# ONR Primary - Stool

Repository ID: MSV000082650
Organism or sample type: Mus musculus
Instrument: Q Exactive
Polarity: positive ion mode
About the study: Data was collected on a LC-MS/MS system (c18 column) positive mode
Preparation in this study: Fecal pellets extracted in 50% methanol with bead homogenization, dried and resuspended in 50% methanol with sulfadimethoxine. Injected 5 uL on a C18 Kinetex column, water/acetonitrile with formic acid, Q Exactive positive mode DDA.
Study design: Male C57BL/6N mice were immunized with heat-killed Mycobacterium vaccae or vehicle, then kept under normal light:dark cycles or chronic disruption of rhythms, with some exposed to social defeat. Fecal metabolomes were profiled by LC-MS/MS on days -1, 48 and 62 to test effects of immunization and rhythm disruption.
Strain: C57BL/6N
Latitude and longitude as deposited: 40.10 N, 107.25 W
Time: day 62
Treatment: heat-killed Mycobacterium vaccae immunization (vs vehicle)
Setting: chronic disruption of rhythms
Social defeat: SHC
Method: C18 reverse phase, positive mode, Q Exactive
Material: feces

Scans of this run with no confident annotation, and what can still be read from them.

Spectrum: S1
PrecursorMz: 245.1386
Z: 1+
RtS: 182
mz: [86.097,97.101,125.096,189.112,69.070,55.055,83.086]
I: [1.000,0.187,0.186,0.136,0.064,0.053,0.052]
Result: Fragments with one fitting formula: 125.096 C8H13O+, 97.101 C7H13+, 86.097 C5H12N+, 83.086 C6H11+, 69.070 C5H9+, 55.055 C4H7+. Often a marker: 86.097 (leucine or isoleucine immonium); isomers are possible.

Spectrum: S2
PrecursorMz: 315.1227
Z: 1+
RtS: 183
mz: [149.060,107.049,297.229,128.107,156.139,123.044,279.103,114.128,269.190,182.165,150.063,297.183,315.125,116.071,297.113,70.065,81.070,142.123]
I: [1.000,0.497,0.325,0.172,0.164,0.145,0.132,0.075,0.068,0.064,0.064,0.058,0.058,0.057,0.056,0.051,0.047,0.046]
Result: Ion C18H19O5+, likely [M+H]+ of C18H18O5; structure open.
Assigned peaks: 81.070 C6H9+; 107.049 C7H7O+; 123.044 C7H7O2+ (C11H12O3 lost); 149.060 C9H9O2+ (C9H10O3 lost); 279.103 C18H15O3+ (2 H2O lost); 297.113 C18H17O4+ (H2O lost); 315.125 precursor

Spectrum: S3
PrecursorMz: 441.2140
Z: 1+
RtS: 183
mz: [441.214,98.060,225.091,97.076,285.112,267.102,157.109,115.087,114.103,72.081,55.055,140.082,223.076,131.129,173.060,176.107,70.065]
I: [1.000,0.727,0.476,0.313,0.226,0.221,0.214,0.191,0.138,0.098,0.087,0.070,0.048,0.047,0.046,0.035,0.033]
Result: Ion C23H29N4O5+, likely [M+H]+ of C23H28N4O5; structure open.
Assigned peaks: 55.055 C4H7+; 70.065 C4H8N+; 72.081 C4H10N+; 97.076 C5H9N2+; 98.060 C5H8NO+; 114.103 C5H12N3+; 115.087 C5H11N2O+; 131.129 C5H15N4+; 140.082 C6H10N3O+; 157.109 C6H13N4O+; 173.060 C11H9O2+; 176.107 C11H14NO+; 223.076 C15H11O2+; 225.091 C15H13O2+; 267.102 C17H15O3+ (C6H14N4O2 lost); 285.112 C17H17O4+ (C6H12N4O lost); 441.214 precursor
Candidates for C23H28N4O5 [M+H]+, with the chance of each: N=C(N)NCCCCNC(=O)C1c2cc(CCC(=O)O)ccc2OC1c1ccc(O)cc1 (in silico), p=13%; N=C(N)NCCCCNC(=O)C1C(c2ccc(O)cc2)C(C(=O)O)C1c1ccc(O)cc1 (in silico), p=3%; not listed, p=84%

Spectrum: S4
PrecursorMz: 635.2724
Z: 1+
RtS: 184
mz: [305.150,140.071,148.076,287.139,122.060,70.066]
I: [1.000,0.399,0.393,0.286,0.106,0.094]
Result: Fragments with one fitting formula: 140.071 C7H10NO2+, 122.060 C7H8NO+, 70.066 C4H8N+.

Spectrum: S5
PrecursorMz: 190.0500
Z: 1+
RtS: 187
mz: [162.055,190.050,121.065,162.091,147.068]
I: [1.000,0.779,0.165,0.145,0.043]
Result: [M+H]+ of C10H7NO3; best candidate, uncertain: Kynurenic acid, O=C(O)c1cc(=O)c2ccccc2[nH]1. Likely class: Quinolines and derivatives.
Assigned peaks: 162.055 C9H8NO2+ (CO lost); 190.050 precursor
Candidates for C10H7NO3 [M+H]+, with the chance of each: Kynurenic acid, O=C(O)c1cc(=O)c2ccccc2[nH]1, p=53%; 8-hydroxy-2-quinolinecarboxylic acid, O=C(O)c1ccc2cccc(O)c2n1, p=7%; not listed, p=40%

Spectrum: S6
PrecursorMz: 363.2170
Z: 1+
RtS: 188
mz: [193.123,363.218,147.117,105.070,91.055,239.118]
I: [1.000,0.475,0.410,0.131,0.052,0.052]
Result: Ion C21H31O5+, likely [M+H]+ of C21H30O5; structure open.
Assigned peaks: 91.055 C7H7+; 105.070 C8H9+; 147.117 C11H15+; 193.123 C12H17O2+ (C9H14O3 lost); 363.218 precursor

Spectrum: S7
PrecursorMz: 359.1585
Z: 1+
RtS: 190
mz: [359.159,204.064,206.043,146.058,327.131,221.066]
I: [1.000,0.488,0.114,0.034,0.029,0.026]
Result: Best ion formula, uncertain: C17H24N2NaO5+.
Assigned peaks: 146.058 C7H9NNaO+; 204.064 C9H11NNaO3+ (C8H13NO2 lost); 206.043 C8H9NNaO4+ (C9H15NO lost); 327.131 C16H20N2NaO4+ (CH4O lost); 359.159 precursor

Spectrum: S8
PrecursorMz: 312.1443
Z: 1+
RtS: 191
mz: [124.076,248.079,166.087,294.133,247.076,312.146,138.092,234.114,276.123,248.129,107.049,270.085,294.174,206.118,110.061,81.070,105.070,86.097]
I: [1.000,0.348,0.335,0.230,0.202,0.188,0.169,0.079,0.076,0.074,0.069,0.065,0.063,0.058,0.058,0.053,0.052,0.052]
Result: Ion formula C15H22NO6+; adduct and structure open. This scan alone may not settle the call.
Assigned peaks: 81.070 C6H9+; 86.097 C5H12N+; 105.070 C8H9+; 107.049 C7H7O+; 110.061 C6H8NO+; 124.076 C7H10NO+ (C8H12O5 lost); 138.092 C8H12NO+ (C7H10O5 lost); 166.087 C9H12NO2+ (C6H10O4 lost); 206.118 C12H16NO2+ (C3H6O4 lost); 234.114 C13H16NO3+ (C2H6O3 lost); 248.129 C14H18NO3+ (CH2O2 + H2O lost); 276.123 C15H18NO4+ (2 H2O lost); 294.133 C15H20NO5+ (H2O lost); 312.146 precursor

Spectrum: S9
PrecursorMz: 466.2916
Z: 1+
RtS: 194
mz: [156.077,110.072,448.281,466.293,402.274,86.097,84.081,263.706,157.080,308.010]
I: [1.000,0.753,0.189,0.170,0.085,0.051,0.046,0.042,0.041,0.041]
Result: Ion C24H40N3O6+, likely [M+H]+ of C24H39N3O6; structure open.
Assigned peaks: 84.081 C5H10N+; 86.097 C5H12N+; 110.072 C5H8N3+; 156.077 C6H10N3O2+; 448.281 C24H38N3O5+ (H2O lost); 466.293 precursor

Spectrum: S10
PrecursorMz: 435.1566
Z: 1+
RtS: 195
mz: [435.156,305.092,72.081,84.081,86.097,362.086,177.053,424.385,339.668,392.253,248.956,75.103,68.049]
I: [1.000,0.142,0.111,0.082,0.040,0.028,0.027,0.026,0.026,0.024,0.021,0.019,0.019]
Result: Ion C19H28N2NaO6S+, likely [M+Na]+ of C19H28N2O6S; structure open. This scan alone may not settle the call.
Assigned peaks: 68.049 C4H6N+; 72.081 C4H10N+; 84.081 C5H10N+; 86.097 C5H12N+; 177.053 C8H10NaO3+; 305.092 C13H18N2NaO3S+ (C6H10O3 lost); 435.156 precursor
Candidates for C19H28N2O6S [M+Na]+, with the chance of each: CC(C)(CO)C(O)C(=O)NCCC(=O)NCCSC(=O)C(O)c1ccccc1 (in silico), p=13%; CC(C)(CO)C(O)C(=O)NCCC(=O)NCCSC(=O)Cc1ccc(O)cc1 (in silico), p=4%; not listed, p=83%

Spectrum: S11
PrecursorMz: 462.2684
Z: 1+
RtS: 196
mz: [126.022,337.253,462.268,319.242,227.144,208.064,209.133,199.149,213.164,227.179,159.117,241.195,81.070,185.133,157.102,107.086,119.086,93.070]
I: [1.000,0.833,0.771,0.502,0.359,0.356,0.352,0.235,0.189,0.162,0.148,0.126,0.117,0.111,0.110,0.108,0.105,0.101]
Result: Best ion formula, uncertain: C26H40NO4S+.
Assigned peaks: 81.070 C6H9+; 93.070 C7H9+; 107.086 C8H11+; 119.086 C9H11+; 126.022 C2H8NO3S+; 157.102 C12H13+; 159.117 C12H15+; 185.133 C14H17+; 199.149 C15H19+; 208.064 C7H14NO4S+; 209.133 C16H17+; 213.164 C16H21+; 227.144 C16H19O+; 227.179 C17H23+; 241.195 C18H25+; 319.242 C24H31+ (C2H9NO4S lost); 337.253 C24H33O+ (C2H7NO3S lost); 462.268 precursor

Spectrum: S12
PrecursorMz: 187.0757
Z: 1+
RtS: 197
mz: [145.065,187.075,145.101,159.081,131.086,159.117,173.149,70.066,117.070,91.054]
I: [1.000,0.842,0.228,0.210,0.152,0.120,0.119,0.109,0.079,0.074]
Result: Neutral losses: CO to 159.081, C2H2O to 145.065. Fragments with one fitting formula: 131.086 C10H11+, 117.070 C9H9+, 91.054 C7H7+, 70.066 C4H8N+.

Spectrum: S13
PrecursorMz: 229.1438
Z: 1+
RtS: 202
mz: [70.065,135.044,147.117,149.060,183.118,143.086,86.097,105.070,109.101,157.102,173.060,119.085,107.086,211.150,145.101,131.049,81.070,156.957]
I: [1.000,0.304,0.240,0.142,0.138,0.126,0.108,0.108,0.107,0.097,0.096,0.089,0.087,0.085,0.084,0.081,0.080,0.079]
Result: Fragments with one fitting formula: 109.101 C8H13+, 107.086 C8H11+, 86.097 C5H12N+, 81.070 C6H9+, 70.065 C4H8N+. Often a marker: 70.065 (proline immonium); isomers are possible.

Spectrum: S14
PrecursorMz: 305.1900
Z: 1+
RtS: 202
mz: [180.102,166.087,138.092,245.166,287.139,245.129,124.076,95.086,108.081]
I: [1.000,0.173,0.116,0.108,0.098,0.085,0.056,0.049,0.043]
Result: Unknown.

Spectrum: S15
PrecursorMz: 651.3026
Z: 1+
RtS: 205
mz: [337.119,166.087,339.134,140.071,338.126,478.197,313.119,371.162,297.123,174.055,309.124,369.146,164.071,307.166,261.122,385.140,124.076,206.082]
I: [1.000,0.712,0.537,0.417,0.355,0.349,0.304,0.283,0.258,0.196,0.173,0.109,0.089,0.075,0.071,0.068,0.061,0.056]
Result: Ion C34H43N4O9+, likely [M+H]+ of C34H42N4O9; structure open.
Assigned peaks: 124.076 C7H10NO+; 140.071 C7H10NO2+; 164.071 C9H10NO2+; 166.087 C9H12NO2+; 174.055 C10H8NO2+; 206.082 C11H12NO3+; 297.123 C17H17N2O3+; 307.166 C16H23N2O4+; 309.124 C18H17N2O3+; 313.119 C17H17N2O4+; 337.119 C19H17N2O4+; 338.126 C19H18N2O4+•; 339.134 C19H19N2O4+; 369.146 C20H21N2O5+; 371.162 C20H23N2O5+; 385.140 C20H21N2O6+; 478.197 C26H28N3O6+ (C8H15NO3 lost)

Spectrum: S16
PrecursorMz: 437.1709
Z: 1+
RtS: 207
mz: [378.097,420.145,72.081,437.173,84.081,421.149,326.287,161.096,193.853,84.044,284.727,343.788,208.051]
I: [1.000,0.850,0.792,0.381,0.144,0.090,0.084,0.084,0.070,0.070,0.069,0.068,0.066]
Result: Best ion formula, uncertain: C24H25N2O6+.
Assigned peaks: 72.081 C4H10N+; 84.044 C4H6NO+; 84.081 C5H10N+; 161.096 C11H13O+; 378.097 C21H16NO6+ (C3H9N lost); 420.145 C24H22NO6+ (NH3 lost); 437.173 precursor

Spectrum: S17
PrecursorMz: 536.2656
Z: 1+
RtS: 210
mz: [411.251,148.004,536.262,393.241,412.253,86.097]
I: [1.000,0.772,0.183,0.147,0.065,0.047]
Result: Likely CC(CCC(=O)NCCS(=O)(=O)O)C1CCC2C3C(O)CC4CC(=O)CCC4(C)C3CC(O)C12C or a close isomer (C26H43NO7S, [M+Na]+). Likely class: Steroids and steroid derivatives.
Assigned peaks: 86.097 C5H12N+; 411.251 C24H36NaO4+ (C2H7NO3S lost); 536.262 precursor
Candidates for C26H43NO7S [M+Na]+, with the chance of each: CC(CCC(=O)NCCS(=O)(=O)O)C1CCC2C3C(O)CC4CC(=O)CCC4(C)C3CC(O)C12C, p=29%; not listed, p=71%

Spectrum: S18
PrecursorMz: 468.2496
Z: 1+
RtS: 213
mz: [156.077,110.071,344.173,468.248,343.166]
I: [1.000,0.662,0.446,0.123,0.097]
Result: Best ion formula, uncertain: C26H34N3O5+. The call may need more than this one scan.
Assigned peaks: 110.071 C5H8N3+; 156.077 C6H10N3O2+; 343.166 C19H23N2O4+ (C7H11NO lost); 344.173 C19H24N2O4+•; 468.248 precursor

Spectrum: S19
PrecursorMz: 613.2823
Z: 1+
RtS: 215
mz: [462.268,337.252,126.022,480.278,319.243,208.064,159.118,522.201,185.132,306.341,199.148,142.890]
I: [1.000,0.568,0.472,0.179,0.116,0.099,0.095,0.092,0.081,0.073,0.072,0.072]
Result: Ion formula C26H49N2O10S2+; adduct and structure open. Likely class: Steroids and steroid derivatives.
Assigned peaks: 126.022 C2H8NO3S+; 159.118 C12H15+; 185.132 C14H17+; 199.148 C15H19+; 208.064 C7H14NO4S+

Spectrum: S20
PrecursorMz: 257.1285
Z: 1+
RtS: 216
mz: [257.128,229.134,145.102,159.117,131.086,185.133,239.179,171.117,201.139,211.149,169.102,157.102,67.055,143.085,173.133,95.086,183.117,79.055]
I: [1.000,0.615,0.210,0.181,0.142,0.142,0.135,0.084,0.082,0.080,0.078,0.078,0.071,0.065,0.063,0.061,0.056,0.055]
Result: Best ion formula, uncertain: C15H17N2O2+.
Assigned peaks: 67.055 C5H7+ (C10H10N2O2 lost); 79.055 C6H7+ (C9H10N2O2 lost); 95.086 C7H11+ (C8H6N2O2 lost); 131.086 C10H11+ (C5H6N2O2 lost); 143.085 C11H11+ (C4H6N2O2 lost); 145.102 C11H13+ (C4H4N2O2 lost); 157.102 C12H13+ (C3H4N2O2 lost); 159.117 C12H15+ (C3H2N2O2 lost); 169.102 C13H13+ (C2H4N2O2 lost); 171.117 C13H15+ (C2H2N2O2 lost); 173.133 C13H17+ (C2N2O2 lost); 183.117 C14H15+ (CH2N2O2 lost); 185.133 C14H17+ (CN2O2 lost); 201.139 C13H17N2+ (C2O2 lost); 229.134 C14H17N2O+ (CO lost); 257.128 precursor

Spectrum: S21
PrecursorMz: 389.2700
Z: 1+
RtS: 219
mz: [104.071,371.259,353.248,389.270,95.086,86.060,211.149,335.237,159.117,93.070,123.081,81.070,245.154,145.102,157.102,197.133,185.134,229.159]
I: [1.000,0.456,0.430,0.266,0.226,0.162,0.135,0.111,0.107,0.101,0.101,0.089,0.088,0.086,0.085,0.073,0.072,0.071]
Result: Best ion formula, uncertain: C24H37O4+. Likely class: Steroids and steroid derivatives.
Assigned peaks: 81.070 C6H9+; 93.070 C7H9+; 95.086 C7H11+; 123.081 C8H11O+; 145.102 C11H13+; 157.102 C12H13+; 159.117 C12H15+; 185.134 C14H17+; 197.133 C15H17+ (C9H20O4 lost); 211.149 C16H19+ (C8H18O4 lost); 229.159 C16H21O+ (C8H16O3 lost); 245.154 C16H21O2+ (C8H16O2 lost); 335.237 C24H31O+ (3 H2O lost); 353.248 C24H33O2+ (2 H2O lost); 371.259 C24H35O3+ (H2O lost); 389.270 precursor

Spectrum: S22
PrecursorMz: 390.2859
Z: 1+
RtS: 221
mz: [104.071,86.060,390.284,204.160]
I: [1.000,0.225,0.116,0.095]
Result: Best ion formula, uncertain: C20H40NO6+. This ion alone may not settle the call.
Assigned peaks: 204.160 C10H22NO3+ (C10H18O3 lost); 390.284 precursor

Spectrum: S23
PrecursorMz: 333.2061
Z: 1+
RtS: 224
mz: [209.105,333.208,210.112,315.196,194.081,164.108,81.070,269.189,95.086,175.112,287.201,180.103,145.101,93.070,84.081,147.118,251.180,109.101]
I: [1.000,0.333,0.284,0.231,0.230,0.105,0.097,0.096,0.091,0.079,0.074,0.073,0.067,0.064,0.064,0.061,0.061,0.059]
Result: Best ion formula, uncertain: C20H29O4+. Much of the strong signal is not assigned to this ion.

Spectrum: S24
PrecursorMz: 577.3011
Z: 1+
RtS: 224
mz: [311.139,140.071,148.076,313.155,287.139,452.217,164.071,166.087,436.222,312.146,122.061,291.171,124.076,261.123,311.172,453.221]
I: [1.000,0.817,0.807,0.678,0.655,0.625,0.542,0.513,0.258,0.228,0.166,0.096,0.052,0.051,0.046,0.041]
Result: Best ion formula, uncertain: C32H41N4O6+.
Assigned peaks: 122.061 C7H8NO+; 124.076 C7H10NO+; 140.071 C7H10NO2+; 148.076 C9H10NO+; 164.071 C9H10NO2+; 166.087 C9H12NO2+; 261.123 C14H17N2O3+; 287.139 C16H19N2O3+; 291.171 C16H23N2O3+; 311.139 C18H19N2O3+; 311.172 C14H23N4O4+; 312.146 C18H20N2O3+•; 313.155 C18H21N2O3+; 452.217 C25H30N3O5+ (C7H11NO lost)

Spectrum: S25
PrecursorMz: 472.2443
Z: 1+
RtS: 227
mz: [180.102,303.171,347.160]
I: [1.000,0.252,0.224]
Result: Formula candidates: C25H34N3O6+ (score 0.57, explains 83%). Top candidate: [M+H]+ of C25H33N3O6. Under C25H34N3O6+: fragments: 347.160 C18H23N2O5+, 303.171 C17H23N2O3+, 180.102 C10H14NO2+.
